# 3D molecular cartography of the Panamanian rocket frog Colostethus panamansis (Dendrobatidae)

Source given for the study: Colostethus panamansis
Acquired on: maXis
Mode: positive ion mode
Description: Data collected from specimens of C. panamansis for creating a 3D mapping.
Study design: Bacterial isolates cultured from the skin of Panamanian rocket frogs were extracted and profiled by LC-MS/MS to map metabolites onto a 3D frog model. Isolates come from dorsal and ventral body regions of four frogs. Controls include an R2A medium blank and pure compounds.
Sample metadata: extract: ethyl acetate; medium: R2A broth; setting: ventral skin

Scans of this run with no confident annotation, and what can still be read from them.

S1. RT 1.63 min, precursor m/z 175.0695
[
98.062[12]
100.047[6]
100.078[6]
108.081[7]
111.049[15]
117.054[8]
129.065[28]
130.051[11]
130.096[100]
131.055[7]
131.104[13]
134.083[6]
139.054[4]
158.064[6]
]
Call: Mass differences fit CH2O2 to 129.065. Low-mass fragments fit 117.054 C5H9O3+, 100.078 C5H10NO+. Formula: undetermined. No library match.

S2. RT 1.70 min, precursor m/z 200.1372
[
95.051[6]
95.084[4]
97.882[4]
98.058[7]
99.053[24]
99.071[6]
110.071[100] = C5H8N3+ (loss of C4H10O2)
110.098[8] = C7H12N+ (loss of C2H6N2O2)
111.081[13] = C7H11O+ (loss of C2H7N3O)
112.076[9]
113.035[8] = C4H5N2O2+ (loss of C5H13N)
116.070[8] = C5H10NO2+ (loss of C4H8N2)
119.035[4]
122.068[5]
127.050[6] = C5H7N2O2+ (loss of C4H11N)
127.082[8]
128.058[16]
129.065[5] = C5H9N2O2+ (loss of C4H9N)
130.046[6]
130.086[6] = C6H12NO2+ (loss of C3H6N2)
134.072[4]
137.111[5]
140.080[5]
143.043[5]
152.081[5] = C7H10N3O+ (loss of C2H8O)
153.085[4]
153.101[5] = C8H13N2O+ (loss of CH5NO)
155.118[23] = C8H15N2O+ (loss of CH3NO)
156.078[5] = C6H10N3O2+ (loss of C3H8)
158.093[12] = C6H12N3O2+ (loss of C3H6)
173.087[4]
175.118[14]
183.112[47] = C9H15N2O2+ (loss of NH3)
185.061[4]
195.117[9]
200.136[4]
]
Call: Tentative composition C9H18N3O2+. This spectrum alone may not be enough to confirm it.
Candidates for C9H17N3O2 [M+H]+, with the chance of each: 18% 3-(4-aminobutyl)-6-methylpiperazine-2,5-dione, CC1NC(=O)C(CCCCN)NC1=O; 82% none of these

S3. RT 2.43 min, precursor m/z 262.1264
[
97.030[5] = C5H5O2+ (loss of C6H15NO4)
102.057[5]
111.083[6]
112.038[4]
114.066[100]
128.075[6]
129.105[6]
131.090[4]
135.092[4]
136.010[5]
138.071[4]
140.008[4]
145.053[4]
152.082[5]
154.934[4]
155.123[5]
156.102[6] = C8H14NO2+ (loss of C3H6O4)
158.081[4] = C7H12NO3+ (loss of C4H8O3)
158.896[4]
160.006[5]
162.070[5]
168.099[5]
178.066[4]
180.093[4]
186.054[4]
189.129[4]
198.108[5]
199.118[8]
209.094[4]
216.126[23]
217.128[4]
218.127[4]
225.163[4]
242.085[6]
244.124[4]
245.084[4]
]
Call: Tentative composition C11H20NO6+. Another ion of the same compound would help confirm this.

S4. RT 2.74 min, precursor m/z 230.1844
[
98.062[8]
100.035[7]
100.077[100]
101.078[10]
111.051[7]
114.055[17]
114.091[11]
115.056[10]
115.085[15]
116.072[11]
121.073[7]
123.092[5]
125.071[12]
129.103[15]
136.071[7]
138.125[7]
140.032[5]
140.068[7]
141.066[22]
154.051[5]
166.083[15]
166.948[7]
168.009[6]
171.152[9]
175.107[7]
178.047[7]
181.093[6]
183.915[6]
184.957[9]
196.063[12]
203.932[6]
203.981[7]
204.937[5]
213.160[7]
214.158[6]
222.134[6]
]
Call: Low-mass fragments fit 115.085 C5H11N2O+. Candidate ion formulas, none certain: C11H24N3O2+, score 0.12. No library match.

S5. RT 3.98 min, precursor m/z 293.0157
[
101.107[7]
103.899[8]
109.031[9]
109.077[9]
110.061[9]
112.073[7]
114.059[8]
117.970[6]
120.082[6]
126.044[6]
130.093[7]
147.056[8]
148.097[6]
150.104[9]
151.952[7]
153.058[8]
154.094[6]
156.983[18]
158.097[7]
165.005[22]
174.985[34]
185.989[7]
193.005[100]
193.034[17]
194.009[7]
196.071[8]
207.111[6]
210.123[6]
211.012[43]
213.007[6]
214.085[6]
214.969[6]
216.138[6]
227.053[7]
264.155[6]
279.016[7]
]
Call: Low-mass fragments fit 109.077 C6H9N2+. Formula: undetermined. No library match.

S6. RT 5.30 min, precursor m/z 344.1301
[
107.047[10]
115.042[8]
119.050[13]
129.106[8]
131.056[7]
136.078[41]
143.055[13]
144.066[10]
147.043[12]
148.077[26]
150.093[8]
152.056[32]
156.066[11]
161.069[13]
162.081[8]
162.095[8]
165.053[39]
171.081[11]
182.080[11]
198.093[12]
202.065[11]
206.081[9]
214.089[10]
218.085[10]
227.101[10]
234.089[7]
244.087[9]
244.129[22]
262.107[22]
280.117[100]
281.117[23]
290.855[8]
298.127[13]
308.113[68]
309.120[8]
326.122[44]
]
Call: Mass differences fit H2O to 326.122, CH2O2 to 298.127, C6H10O5 to 182.080. Candidate ion formulas, none certain: C13H23NNaO8+, score 0.45. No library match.

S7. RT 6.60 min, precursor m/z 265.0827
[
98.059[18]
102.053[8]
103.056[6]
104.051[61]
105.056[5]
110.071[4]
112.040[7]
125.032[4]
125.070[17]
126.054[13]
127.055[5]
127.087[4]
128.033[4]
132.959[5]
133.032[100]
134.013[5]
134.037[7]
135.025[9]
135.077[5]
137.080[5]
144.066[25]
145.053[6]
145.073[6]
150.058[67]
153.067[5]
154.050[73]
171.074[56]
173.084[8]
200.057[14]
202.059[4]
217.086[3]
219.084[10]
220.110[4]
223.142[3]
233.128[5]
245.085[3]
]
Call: Tentative composition C10H14N2NaO5+. Another ion of the same compound would help confirm this.

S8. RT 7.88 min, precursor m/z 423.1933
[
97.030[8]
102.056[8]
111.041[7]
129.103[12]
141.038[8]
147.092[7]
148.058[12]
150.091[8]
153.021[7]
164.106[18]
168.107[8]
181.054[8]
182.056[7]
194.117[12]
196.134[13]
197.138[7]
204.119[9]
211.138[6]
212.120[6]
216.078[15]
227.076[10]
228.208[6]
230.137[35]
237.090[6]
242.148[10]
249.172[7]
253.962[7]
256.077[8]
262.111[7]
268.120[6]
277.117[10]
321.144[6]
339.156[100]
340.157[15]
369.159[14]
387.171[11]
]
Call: Mass differences fit 2 H2O to 387.171, 3 H2O to 369.159. Low-mass fragments fit 102.056 C4H8NO2+. Formula: undetermined. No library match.

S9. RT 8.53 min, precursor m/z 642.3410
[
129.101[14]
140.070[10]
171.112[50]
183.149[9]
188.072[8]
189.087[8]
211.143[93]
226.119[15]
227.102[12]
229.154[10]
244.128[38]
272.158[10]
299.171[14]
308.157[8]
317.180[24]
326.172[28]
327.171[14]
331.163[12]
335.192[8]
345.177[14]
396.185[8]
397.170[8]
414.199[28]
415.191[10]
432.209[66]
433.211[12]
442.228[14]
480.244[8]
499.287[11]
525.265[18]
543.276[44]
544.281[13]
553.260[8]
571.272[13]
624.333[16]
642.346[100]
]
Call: Mass differences fit H2O to 624.333. Candidate ion formulas, none certain: C34H48N3O9+, score 0.11. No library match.

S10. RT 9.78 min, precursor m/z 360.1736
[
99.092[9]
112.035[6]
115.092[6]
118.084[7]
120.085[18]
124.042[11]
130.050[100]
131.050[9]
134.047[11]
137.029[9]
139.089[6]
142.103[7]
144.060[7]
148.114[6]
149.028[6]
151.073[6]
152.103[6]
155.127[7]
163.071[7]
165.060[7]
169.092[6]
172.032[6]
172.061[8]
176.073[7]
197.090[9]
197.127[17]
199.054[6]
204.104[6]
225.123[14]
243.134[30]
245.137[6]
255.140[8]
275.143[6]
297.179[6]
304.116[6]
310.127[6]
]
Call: Low-mass fragments fit 139.089 C7H11N2O+, 99.092 C5H11N2+. Formula: undetermined. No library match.

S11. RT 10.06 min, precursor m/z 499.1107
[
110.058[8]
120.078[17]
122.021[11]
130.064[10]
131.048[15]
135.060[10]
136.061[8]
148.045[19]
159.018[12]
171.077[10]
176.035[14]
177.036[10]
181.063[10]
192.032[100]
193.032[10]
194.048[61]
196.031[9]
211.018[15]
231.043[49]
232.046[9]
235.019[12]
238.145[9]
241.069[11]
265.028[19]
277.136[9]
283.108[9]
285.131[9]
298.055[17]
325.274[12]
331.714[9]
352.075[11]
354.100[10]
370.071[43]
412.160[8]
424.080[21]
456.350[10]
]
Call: Mass differences fit C2H5NO2 to 424.080, C5H7NO3 to 370.071. Formula: undetermined. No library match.

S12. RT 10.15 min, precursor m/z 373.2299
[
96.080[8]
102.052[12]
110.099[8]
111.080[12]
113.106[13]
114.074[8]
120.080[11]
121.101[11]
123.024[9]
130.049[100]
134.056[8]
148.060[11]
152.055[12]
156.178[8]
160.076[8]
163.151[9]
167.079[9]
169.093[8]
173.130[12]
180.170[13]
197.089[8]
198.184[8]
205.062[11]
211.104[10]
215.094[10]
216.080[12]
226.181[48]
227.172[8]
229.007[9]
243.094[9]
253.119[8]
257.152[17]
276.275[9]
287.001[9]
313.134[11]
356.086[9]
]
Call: Low-mass fragments fit 113.106 C6H13N2+. Formula: undetermined. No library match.

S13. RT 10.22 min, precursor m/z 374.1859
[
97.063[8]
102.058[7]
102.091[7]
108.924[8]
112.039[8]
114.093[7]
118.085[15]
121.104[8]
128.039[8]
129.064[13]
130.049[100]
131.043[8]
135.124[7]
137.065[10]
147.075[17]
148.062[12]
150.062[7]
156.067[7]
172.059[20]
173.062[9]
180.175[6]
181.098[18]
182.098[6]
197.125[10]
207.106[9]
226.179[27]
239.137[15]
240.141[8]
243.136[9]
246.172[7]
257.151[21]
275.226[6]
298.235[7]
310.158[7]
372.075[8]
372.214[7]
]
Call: Low-mass fragments fit 147.075 C5H11N2O3+, 118.085 C5H12NO2+, 114.093 C6H12NO+. Formula: undetermined. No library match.

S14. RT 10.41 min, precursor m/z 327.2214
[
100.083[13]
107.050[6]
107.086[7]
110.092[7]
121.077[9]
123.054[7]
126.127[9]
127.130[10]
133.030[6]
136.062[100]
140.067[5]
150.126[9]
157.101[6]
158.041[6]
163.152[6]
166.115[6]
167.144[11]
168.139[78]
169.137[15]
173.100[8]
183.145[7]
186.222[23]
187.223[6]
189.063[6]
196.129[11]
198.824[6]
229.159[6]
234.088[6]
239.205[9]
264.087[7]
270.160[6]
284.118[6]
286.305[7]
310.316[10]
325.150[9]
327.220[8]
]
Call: Low-mass fragments fit 126.127 C8H16N+, 107.086 C8H11+. Formula: undetermined. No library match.

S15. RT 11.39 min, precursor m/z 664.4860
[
95.092[5]
97.102[3]
136.057[6]
174.968[5]
191.068[3]
203.058[4]
211.096[4]
211.205[11] = C14H27O+
212.085[3]
212.207[3]
215.141[5] = C15H19O+
224.140[4]
233.088[4]
235.069[3]
235.100[3]
238.117[3]
239.231[9]
240.232[3]
254.247[12] = C16H32NO+
301.151[3]
313.272[5] = C19H37O3+
325.159[3]
337.200[4]
337.240[5] = C20H33O4+
339.246[3]
349.175[3]
448.212[3]
485.163[4]
503.176[3]
523.470[100] = C33H63O4+ (loss of C2H8NO4P)
524.474[27]
525.476[10]
622.025[8]
647.544[3]
661.447[3]
662.447[4]
]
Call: Probably PE 30:0, C35H70NO8P, as [M+H]+.

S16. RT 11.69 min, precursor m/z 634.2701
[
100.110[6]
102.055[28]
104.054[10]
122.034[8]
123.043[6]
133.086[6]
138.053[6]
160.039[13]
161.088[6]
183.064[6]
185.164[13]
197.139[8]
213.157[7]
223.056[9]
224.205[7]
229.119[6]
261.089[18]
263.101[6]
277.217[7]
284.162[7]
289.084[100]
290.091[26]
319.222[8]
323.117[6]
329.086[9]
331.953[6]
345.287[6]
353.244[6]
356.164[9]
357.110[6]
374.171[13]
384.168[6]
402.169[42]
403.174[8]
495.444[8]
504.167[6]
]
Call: Low-mass fragments fit 102.055 C4H8NO2+, 100.110 C6H14N+. Formula: undetermined. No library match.
